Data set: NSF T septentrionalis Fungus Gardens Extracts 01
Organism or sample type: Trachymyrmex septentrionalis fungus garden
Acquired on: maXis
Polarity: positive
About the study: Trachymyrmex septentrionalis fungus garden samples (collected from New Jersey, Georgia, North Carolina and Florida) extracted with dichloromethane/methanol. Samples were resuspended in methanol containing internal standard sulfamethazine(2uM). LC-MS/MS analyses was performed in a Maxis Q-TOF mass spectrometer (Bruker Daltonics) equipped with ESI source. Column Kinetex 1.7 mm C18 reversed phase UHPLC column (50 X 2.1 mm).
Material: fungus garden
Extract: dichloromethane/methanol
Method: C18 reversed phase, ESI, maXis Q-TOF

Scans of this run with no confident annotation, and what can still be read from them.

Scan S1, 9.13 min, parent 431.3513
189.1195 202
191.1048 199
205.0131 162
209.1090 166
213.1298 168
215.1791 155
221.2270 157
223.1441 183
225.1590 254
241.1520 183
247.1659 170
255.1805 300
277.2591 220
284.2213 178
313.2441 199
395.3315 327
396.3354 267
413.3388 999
The ion is C28H47O3+. Some main peaks are unassigned, so the spectrum may be mixed.

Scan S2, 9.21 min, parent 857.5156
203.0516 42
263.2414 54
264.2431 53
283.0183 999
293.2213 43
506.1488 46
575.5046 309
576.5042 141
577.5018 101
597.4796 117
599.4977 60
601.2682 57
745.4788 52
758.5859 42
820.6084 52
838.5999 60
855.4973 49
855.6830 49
Probably PI 34:2, C43H79O13P, as [M+Na]+. Estimated probability 0.80.
Peak formulas, by exact mass: 599.4977 C37H68NaO4+; 577.5018 C33H69O7+; 575.5046 C37H67O4+; 283.0183 C6H13NaO9P+; 203.0516 C6H12NaO6+

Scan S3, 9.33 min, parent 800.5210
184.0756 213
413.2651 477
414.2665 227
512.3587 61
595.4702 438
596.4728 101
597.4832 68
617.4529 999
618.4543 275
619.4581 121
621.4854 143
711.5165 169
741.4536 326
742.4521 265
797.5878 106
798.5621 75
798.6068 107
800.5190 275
Tentatively the lipid PC 36:6 (C44H76NO8P, [M+Na]+). Estimated probability 0.62.
Peak formulas, by exact mass: 800.5190 C44H76NNaO8P+ (precursor); 742.4521 C41H68NaO8P+•; 184.0756 C12H10NO+

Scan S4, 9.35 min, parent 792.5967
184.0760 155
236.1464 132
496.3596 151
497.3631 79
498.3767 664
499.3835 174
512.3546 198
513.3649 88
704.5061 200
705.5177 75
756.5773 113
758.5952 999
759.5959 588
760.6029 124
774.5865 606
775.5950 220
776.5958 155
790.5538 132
Mass differences fit H2O to 774.5865, 2 H2O to 756.5773.

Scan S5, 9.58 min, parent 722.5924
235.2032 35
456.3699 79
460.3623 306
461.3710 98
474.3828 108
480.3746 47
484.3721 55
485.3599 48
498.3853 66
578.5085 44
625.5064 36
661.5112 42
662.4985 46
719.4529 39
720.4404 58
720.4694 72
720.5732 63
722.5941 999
Tentative composition C43H80NO7+.

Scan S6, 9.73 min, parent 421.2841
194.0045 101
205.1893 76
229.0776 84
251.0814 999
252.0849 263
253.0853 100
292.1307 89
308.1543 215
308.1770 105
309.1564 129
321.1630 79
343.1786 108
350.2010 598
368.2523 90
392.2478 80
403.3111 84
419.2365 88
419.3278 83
Tentative composition C27H37N2O2+.

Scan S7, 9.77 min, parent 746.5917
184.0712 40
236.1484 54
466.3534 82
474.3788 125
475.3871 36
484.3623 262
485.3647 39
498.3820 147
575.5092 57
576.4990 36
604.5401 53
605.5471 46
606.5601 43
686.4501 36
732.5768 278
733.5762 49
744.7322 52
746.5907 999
Tentative composition C45H80NO7+. Estimated probability 0.57.
Peak formulas, by exact mass: 746.5907 C45H80NO7+ (precursor); 732.5768 C44H78NO7+; 606.5601 C42H72NO+; 605.5471 C39H73O4+; 604.5401 C39H72O4+•; 576.4990 C36H66NO4+; 484.3623 C27H50NO6+; 474.3788 C26H52NO6+; 466.3534 C27H48NO5+; 236.1484 C10H22NO5+

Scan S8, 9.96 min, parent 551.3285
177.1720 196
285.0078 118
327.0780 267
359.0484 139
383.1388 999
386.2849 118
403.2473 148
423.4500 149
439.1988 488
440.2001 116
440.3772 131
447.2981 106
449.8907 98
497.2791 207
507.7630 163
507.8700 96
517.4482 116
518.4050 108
Tentative composition C34H48O4P+.

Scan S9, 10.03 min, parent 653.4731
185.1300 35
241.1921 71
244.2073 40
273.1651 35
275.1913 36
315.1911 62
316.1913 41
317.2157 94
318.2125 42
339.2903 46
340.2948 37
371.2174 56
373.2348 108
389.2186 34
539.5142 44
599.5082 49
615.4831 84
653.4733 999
Tentative composition C39H66NaO6+. This ion alone may not settle the call.

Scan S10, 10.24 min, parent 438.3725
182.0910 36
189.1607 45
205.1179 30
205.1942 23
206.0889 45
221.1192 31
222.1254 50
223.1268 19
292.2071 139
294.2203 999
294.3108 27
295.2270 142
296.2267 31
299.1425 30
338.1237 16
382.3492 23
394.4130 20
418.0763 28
Formula candidates: C30H48NO+ (30% of fragment height).

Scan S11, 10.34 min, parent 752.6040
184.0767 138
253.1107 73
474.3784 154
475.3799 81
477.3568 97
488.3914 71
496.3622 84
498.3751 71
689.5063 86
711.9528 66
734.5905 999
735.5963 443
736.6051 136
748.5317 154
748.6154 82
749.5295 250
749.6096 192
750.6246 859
Tentative composition C44H82NO8+.

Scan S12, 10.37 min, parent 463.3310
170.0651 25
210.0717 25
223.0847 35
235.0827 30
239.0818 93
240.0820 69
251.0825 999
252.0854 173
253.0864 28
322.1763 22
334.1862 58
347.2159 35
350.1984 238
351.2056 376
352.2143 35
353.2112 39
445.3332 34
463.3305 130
Tentatively 1,4-bis(octylamino)anthracene-9,10-dione, CCCCCCCCNc1ccc(NCCCCCCCC)c2c1C(=O)c1ccccc1C2=O or a related isomer (C30H42N2O2, [M+H]+). Class: Anthracenes. A better scan would help confirm this. Estimated probability 0.52.
Structure candidates for C30H42N2O2 [M+H]+, most likely first: 1,4-bis(2-ethylhexylamino)anthracene-9,10-dione, CCCCC(CC)CNc1ccc(NCC(CC)CCCC)c2c1C(=O)c1ccccc1C2=O: 30%; 1,4-bis(octylamino)anthracene-9,10-dione, CCCCCCCCNc1ccc(NCCCCCCCC)c2c1C(=O)c1ccccc1C2=O: 14%; something else: 56%
Peak formulas, by exact mass: 463.3305 C30H43N2O2+ (precursor); 351.2056 C22H27N2O2+; 350.1984 C22H26N2O2+•; 251.0825 C15H11N2O2+; 239.0818 C14H11N2O2+

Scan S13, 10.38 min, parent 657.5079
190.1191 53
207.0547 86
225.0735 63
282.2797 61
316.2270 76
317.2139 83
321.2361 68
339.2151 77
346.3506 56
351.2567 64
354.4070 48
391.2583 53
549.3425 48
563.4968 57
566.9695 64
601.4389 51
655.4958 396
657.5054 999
Tentative composition C39H70NaO6+. A better scan would help confirm this.

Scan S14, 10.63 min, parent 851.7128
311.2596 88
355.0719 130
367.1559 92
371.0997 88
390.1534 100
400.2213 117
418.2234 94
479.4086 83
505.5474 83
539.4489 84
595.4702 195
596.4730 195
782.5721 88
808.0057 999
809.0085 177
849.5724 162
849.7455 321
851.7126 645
Tentative composition C55H95O6+. Some main peaks are unassigned, so the spectrum may be mixed.

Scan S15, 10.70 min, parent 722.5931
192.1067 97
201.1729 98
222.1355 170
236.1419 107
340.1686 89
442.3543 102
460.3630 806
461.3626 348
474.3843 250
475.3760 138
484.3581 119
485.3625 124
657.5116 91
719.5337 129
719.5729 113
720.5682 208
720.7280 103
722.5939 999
Tentative composition C43H80NO7+.
